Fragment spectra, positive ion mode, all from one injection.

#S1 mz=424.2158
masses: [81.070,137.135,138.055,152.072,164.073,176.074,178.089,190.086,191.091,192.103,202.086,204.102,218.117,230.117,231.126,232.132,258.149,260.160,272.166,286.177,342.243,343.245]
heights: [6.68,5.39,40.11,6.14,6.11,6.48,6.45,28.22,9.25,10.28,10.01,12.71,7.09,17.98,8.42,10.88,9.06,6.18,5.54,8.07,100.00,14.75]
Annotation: By mass alone: 138.055 C7H8NO2+, 81.070 C6H9+. Candidate ion formulas, none certain: C22H34NO5S+ 0.47. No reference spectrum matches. Retention 5.7 min.

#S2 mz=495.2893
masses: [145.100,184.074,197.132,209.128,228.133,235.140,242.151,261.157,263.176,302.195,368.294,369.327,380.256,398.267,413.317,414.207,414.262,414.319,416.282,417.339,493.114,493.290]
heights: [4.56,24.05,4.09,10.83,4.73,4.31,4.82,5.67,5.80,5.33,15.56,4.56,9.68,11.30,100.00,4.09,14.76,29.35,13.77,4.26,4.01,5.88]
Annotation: Candidate ion formulas, none certain: C26H43N2O5S+ 0.11. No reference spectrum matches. Retention 5.7 min.

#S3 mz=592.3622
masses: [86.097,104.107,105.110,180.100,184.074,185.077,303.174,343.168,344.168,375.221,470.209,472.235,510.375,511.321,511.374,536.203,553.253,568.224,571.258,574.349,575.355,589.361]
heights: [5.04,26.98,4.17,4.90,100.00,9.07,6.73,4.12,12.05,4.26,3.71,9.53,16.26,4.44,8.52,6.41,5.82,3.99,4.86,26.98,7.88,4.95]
annotation: ["C5H12N+","C5H14NO+",null,null,"C5H15NO4P+",null,null,"C17H28O5P+",null,null,null,null,null,null,null,null,null,null,null,"C29H53NO8P+ loss of H2O",null,null]
Annotation: Best ion formula, uncertain: C29H55NO9P+. Retention 5.7 min.

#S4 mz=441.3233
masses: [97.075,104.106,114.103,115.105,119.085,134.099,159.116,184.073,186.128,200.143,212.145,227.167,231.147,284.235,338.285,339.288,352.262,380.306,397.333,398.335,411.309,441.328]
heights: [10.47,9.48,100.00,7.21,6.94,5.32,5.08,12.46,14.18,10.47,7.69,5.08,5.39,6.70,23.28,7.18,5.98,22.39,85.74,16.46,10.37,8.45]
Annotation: Neutral losses: CO2 to 397.333. By mass alone: 114.103 C5H12N3+. Candidate ion formulas, none certain: C26H41N4O2+ 0.17. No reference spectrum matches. Retention 5.8 min.

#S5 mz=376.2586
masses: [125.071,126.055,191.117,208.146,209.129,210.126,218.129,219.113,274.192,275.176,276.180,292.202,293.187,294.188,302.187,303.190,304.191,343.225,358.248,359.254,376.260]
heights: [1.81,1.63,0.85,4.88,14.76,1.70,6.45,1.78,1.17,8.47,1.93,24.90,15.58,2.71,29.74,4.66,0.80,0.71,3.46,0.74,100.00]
annotation: ["C6H9N2O+","C6H8NO2+",null,"C13H20O2+•","C11H17N2O2+",null,"C12H16N3O+","C12H15N2O2+",null,"C16H23N2O2+",null,"C16H26N3O2+ loss of C5H8O","C16H25N2O3+ loss of C5H9N",null,"C17H24N3O2+ loss of C4H10O",null,null,null,null,null,"C21H34N3O3+ (precursor)"]
Annotation: [M+H]+ of C21H33N3O3, probably CC(C)(C)C(=O)Nc1cc(NC(=O)C(C)(C)C)cc(NC(=O)C(C)(C)C)c1. Retention 5.9 min.
Possible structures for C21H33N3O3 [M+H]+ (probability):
CC(C)(C)C(=O)Nc1cc(NC(=O)C(C)(C)C)cc(NC(=O)C(C)(C)C)c1, p=0.71
something else, p=0.29

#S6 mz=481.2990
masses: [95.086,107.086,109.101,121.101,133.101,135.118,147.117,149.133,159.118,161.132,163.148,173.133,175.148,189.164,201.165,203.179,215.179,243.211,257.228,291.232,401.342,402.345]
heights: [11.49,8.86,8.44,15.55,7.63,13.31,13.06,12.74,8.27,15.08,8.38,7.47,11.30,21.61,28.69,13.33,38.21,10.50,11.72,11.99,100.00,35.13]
annotation: ["C7H11+","C8H11+","C8H13+","C9H13+","C10H13+","C10H15+","C11H15+","C11H17+",null,"C12H17+","C12H19+","C13H17+","C13H19+","C14H21+",null,"C15H23+",null,"C18H27+",null,"C19H31O2+","C27H45O2+ loss of SO3",null]
Annotation: Ion C27H45O5S+, likely [M+H-2H2O]+ of C27H48O7S; structure open. Retention 6.0 min.

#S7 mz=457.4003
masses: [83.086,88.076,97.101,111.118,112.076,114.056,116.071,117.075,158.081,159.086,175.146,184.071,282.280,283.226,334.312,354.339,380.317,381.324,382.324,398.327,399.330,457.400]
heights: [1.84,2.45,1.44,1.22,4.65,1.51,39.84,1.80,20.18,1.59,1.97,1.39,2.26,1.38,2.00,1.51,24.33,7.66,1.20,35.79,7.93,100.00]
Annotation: Neutral losses: C3H9N to 398.327. Candidate ion formulas, none certain: C26H53N2O4+ 0.82. If right, neutral C26H52N2O4, [M+H]+. Assuming C26H53N2O4+: main product ions: 398.327 C23H44NO4+, 380.317 C23H42NO3+, 282.280 C18H36NO+, 158.081 C7H12NO3+, 116.071 C5H10NO2+, 112.076 C6H10NO+, 88.076 C4H10NO+, 83.086 C6H11+. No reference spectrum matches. Retention 6.0 min.

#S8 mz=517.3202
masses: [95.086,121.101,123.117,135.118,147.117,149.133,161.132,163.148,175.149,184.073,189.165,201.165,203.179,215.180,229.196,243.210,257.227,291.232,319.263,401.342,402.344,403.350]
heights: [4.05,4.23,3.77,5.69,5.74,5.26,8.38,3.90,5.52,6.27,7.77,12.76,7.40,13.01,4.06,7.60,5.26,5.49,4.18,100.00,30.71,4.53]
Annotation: Ion C27H49O7S+, likely [M+H]+ of C27H48O7S; structure open. Retention 6.0 min.

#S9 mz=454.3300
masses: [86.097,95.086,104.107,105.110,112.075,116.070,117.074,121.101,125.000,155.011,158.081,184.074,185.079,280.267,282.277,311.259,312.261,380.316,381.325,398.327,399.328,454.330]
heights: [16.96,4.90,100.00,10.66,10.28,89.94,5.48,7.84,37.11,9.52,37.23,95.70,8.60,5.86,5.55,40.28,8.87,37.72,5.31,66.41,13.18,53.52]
annotation: ["C5H12N+","C7H11+","C5H14NO+",null,"C6H10NO+","C5H10NO2+",null,"C9H13+","C2H6O4P+","C3H8O5P+","C7H12NO3+","C5H15NO4P+",null,null,null,"C19H35O3+",null,null,null,null,null,"C22H49NO6P+ (precursor)"]
Annotation: Likely the lipid LPC O-14:0 (C22H48NO6P, [M+H]+). Retention 6.1 min.

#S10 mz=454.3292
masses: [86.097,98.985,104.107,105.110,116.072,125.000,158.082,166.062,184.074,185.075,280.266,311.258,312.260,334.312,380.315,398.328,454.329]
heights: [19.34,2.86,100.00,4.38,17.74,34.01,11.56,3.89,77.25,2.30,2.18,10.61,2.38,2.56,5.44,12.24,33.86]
annotation: ["C5H12N+",null,"C5H14NO+",null,"C5H10NO2+","C2H6O4P+","C7H12NO3+",null,"C5H15NO4P+",null,null,"C19H35O3+",null,null,null,null,"C22H49NO6P+ (precursor)"]
Annotation: Likely the lipid LPC O-14:0 (C22H48NO6P, [M+H]+). Retention 6.1 min.

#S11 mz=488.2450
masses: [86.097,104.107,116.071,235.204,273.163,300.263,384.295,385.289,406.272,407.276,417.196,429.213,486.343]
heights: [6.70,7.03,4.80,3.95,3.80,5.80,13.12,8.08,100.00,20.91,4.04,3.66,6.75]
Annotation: By mass alone: 104.107 C5H14NO+, 86.097 C5H12N+. No formula scored well. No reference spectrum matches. Retention 6.2 min.

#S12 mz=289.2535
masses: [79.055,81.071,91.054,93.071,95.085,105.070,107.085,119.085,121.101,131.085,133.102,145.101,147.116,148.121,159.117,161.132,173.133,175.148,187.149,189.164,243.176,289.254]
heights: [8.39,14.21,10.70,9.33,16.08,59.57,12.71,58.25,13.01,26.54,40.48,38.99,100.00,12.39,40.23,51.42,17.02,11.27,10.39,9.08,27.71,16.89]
annotation: [null,null,"C7H7+","C7H9+",null,"C8H9+","C8H11+","C9H11+","C9H13+","C10H11+","C10H13+","C11H13+",null,null,"C12H15+","C12H17+","C13H17+","C13H19+",null,"C14H21+",null,"C20H33O+ (precursor)"]
Annotation: Ion formula C20H33O+; adduct and structure open. Retention 6.2 min.
Possible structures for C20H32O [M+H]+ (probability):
Ethylestrenol, CCC1(O)CCC2C3CCC4=CCCCC4C3CCC21C, p=0.11
something else, p=0.89

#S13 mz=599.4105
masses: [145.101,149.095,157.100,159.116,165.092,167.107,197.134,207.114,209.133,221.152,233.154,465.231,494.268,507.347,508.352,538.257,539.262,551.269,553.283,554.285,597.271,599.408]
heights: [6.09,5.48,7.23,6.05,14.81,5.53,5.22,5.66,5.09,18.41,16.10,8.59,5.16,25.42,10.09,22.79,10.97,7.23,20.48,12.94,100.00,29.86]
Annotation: Best ion formula, uncertain: C40H55O4+. A better scan would help confirm this. Much of the strong signal is not assigned to this ion. Retention 6.3 min.

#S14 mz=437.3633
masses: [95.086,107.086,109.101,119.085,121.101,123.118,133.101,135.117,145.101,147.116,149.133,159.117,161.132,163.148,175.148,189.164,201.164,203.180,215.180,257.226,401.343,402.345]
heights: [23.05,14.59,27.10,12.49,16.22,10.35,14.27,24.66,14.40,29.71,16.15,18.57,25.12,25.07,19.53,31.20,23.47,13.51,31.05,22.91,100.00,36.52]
annotation: ["C7H11+","C8H11+","C8H13+","C9H11+","C9H13+","C9H15+","C10H13+","C10H15+","C11H13+","C11H15+","C11H17+","C12H15+","C12H17+","C12H19+","C13H19+","C14H21+","C15H21+","C15H23+","C16H23+",null,"C27H45O2+ loss of 2 H2O",null]
Annotation: [M+H]+ of C27H48O4; a weak lead is CC(CCCC(CO)CO)C1CCC2C3C(O)CC4CC(O)CCC4(C)C3CCC12C or something close to it. Retention 6.3 min.
Possible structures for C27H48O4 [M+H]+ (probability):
CC(CCCC(CO)CO)C1CCC2C3C(O)CC4CC(O)CCC4(C)C3CCC12C, p=0.26
something else, p=0.74

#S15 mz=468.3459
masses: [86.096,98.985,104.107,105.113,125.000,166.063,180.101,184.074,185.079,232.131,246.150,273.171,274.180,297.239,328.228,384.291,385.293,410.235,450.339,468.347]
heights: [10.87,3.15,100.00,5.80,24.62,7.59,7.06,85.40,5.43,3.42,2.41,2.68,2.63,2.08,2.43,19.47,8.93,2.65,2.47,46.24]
annotation: ["C5H12N+",null,"C5H14NO+",null,"C2H6O4P+","C5H13NO3P+","C10H14NO2+","C5H15NO4P+",null,null,null,null,null,null,null,null,null,null,null,"C23H51NO6P+ (precursor)"]
Annotation: Likely the lipid LPC O-15:0 (C23H50NO6P, [M+H]+). Retention 6.3 min.

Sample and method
Source: Kyphosus
Mass spectrometer: maXis
Study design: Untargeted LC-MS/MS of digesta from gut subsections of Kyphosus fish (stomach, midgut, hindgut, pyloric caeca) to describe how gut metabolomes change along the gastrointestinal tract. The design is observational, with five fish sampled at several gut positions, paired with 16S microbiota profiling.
Preparation in this study: Digesta homogenized in 50% MeOH/H2O (1:20 w/v), extracted at 4 C, dried, reconstituted with sulfadimethoxine internal standard. Kinetex polar C18 column, water/acetonitrile with 0.1% formic acid, Bruker maXis HD qToF, ESI positive, DDA.
This injection: extract: 50% MeOH/H2O; gut section: hindgut 1; material: gut digesta; method: polar C18, ESI positive, DDA, maXis HD
Project: Fishgut Samples from Kona June 2019
